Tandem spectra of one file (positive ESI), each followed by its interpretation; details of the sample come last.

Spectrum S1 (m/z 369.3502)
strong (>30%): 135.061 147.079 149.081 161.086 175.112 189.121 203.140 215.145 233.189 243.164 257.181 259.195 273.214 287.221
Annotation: Composition C27H45+; not identified further. This scan alone may not settle the call. Much of the strong signal is not assigned to this ion. Retention time: 1669 s.

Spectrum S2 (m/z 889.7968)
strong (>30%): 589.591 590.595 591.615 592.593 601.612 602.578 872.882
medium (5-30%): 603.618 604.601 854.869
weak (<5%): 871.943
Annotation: Best ion formula, uncertain: C55H105N2O6+. This ion alone may not settle the call. Retention time: 1670 s.

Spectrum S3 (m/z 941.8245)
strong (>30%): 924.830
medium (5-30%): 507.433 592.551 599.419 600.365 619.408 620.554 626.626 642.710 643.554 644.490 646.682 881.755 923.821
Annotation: Best ion formula, uncertain: C59H109N2O6+. This ion alone may not settle the call. Retention time: 1671 s.

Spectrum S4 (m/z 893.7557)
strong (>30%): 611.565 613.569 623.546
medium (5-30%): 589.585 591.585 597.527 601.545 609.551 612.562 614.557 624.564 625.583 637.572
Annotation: Best ion formula, uncertain: C56H102NaO6+. This scan alone may not settle the call. Retention time: 1677 s.

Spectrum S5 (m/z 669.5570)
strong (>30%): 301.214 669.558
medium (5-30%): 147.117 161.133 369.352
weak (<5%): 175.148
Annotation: A weak lead: CE 18:3, C45H74O2, [M+Na]+. Estimated probability 0.55. Retention time: 1678 s.
Assigned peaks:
147.117 C11H15+
161.133 C12H17+
301.214 C18H30NaO2+
369.352 C27H45+
669.558 C45H74NaO2+ precursor

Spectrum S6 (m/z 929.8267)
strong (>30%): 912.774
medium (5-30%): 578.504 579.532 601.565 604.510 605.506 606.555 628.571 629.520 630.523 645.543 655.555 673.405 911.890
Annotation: Best ion formula, uncertain: C58H109N2O6+. This ion alone may not settle the call. Retention time: 1678 s.

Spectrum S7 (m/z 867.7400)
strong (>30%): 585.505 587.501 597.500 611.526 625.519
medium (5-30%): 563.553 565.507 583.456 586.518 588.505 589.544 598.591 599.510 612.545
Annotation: Best ion formula, uncertain: C54H100NaO6+. This scan alone may not settle the call. Retention time: 1680 s.

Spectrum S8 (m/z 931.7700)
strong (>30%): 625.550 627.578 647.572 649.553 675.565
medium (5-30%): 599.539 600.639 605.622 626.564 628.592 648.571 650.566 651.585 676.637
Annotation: Likely formula C59H104O6 ([M+Na]+, ion C59H104NaO6+). This scan alone may not settle the call. Estimated probability 0.89. Retention time: 1680 s.
Assigned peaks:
599.539 C40H71O3+
605.622 C41H81O2+
647.572 C43H76NaO2+

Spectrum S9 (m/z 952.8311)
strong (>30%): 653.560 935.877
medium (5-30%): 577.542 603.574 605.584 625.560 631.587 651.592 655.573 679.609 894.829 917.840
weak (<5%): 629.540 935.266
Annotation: Composition C61H110NO6+; not identified further. Retention time: 1681 s.

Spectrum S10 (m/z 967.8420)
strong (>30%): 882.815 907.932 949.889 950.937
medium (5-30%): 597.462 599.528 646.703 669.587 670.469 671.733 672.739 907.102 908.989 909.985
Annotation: Best ion formula, uncertain: C61H111N2O6+. This ion alone may not settle the call. Retention time: 1682 s.

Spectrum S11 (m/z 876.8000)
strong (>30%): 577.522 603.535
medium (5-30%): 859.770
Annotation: Composition C55H106NO6+; not identified further. Retention time: 1684 s.

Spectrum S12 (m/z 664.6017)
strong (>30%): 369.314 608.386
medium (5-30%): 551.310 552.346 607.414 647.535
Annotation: Best ion formula, uncertain: C45H78NO2+. This scan alone may not settle the call. Much of the strong signal is not assigned to this ion. Retention time: 1685 s.

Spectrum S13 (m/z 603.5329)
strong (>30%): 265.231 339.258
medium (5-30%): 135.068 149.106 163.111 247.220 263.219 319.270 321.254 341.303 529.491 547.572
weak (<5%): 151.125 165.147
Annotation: Composition C39H71O4+; not identified further. This scan alone may not settle the call. Much of the strong signal is not assigned to this ion. Retention time: 1690 s.

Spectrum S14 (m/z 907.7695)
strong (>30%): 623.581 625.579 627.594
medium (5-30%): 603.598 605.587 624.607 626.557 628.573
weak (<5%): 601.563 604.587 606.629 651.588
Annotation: Composition C57H104NaO6+; not identified further. This scan alone may not settle the call. Retention time: 1692 s.

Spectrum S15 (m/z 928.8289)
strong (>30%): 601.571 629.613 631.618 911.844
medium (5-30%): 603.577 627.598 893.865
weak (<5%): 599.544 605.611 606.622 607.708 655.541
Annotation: Composition C59H110NO6+; not identified further. This scan alone may not settle the call. Retention time: 1692 s.

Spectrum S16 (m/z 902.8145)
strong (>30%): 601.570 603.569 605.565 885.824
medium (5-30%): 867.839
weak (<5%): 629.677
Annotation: Composition C57H108NO6+; not identified further. This scan alone may not settle the call. Retention time: 1694 s.

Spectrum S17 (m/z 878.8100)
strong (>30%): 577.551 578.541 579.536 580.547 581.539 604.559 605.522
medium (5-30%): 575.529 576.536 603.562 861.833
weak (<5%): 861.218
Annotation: Best ion formula, uncertain: C55H106NO6+. What was isolated is the M+2 isotope of that ion. Retention time: 1696 s.

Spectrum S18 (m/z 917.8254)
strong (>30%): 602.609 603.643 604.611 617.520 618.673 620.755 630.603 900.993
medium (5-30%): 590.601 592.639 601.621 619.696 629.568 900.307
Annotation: Best ion formula, uncertain: C57H109N2O6+. This ion alone may not settle the call. Retention time: 1696 s.

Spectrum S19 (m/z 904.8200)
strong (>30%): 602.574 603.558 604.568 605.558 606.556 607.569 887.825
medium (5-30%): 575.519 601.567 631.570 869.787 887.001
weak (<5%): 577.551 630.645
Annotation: Best ion formula, uncertain: C57H108NO6+. What was isolated is the M+2 isotope of that ion. Retention time: 1698 s.

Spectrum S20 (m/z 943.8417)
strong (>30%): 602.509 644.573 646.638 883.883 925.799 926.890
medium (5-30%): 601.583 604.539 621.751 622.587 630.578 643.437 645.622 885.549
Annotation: Best ion formula, uncertain: C59H111N2O6+. This ion alone may not settle the call. Retention time: 1700 s.

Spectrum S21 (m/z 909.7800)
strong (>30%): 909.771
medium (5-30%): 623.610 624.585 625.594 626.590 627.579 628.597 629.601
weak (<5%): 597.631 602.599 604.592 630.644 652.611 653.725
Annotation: Best ion formula, uncertain: C57H104NaO6+. What was isolated is the M+2 isotope of that ion. Retention time: 1701 s.

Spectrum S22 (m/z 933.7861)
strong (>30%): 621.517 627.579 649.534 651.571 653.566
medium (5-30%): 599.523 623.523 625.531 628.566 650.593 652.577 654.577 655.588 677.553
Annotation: Composition C59H106NaO6+; not identified further. This ion alone may not settle the call. Retention time: 1701 s.

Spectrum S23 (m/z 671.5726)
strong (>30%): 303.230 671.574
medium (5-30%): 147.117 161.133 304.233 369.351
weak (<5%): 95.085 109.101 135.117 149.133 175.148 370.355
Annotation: A weak lead: CE 18:2, C45H76O2, [M+Na]+. Estimated probability 0.57. Retention time: 1703 s.
Assigned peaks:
135.117 C10H15+
147.117 C11H15+
161.133 C12H17+
303.230 C18H32NaO2+
369.351 C27H45+
671.574 C45H76NaO2+ precursor

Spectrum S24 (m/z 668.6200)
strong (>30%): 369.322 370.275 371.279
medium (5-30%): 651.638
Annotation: Best ion formula, uncertain: C41H82NO5+. This scan alone may not settle the call. Much of the strong signal is not assigned to this ion. Retention time: 1705 s.

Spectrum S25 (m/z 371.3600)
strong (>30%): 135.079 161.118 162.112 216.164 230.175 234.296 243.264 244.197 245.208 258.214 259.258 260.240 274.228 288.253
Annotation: No confident match or formula. Retention time: 1705 s.

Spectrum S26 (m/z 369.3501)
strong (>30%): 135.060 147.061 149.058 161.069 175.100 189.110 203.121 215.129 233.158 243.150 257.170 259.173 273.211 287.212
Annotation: Composition C27H45+; not identified further. This scan alone may not settle the call. Much of the strong signal is not assigned to this ion. Retention time: 1706 s.

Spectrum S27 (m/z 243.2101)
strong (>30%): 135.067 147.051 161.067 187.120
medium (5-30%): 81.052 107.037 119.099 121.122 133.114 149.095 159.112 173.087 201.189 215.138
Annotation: Composition C18H27+; not identified further. This scan alone may not settle the call. Much of the strong signal is not assigned to this ion. Retention time: 1708 s.

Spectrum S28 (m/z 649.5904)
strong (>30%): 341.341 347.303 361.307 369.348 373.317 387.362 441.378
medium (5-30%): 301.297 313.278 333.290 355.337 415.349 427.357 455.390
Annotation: Best ion formula, uncertain: C45H77O2+. This scan alone may not settle the call. Retention time: 1709 s.

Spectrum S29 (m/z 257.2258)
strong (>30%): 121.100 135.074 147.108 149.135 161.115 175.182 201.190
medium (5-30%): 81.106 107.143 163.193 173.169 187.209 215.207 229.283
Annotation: Composition C19H29+; not identified further. This scan alone may not settle the call. Much of the strong signal is not assigned to this ion. Retention time: 1709 s.

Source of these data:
Organism or sample type: Homo sapiens
Acquired on: LTQ Velos ETD
Material: blood plasma
Clinical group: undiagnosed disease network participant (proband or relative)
Method: LC-MS/MS lipidomics, positive mode
Title: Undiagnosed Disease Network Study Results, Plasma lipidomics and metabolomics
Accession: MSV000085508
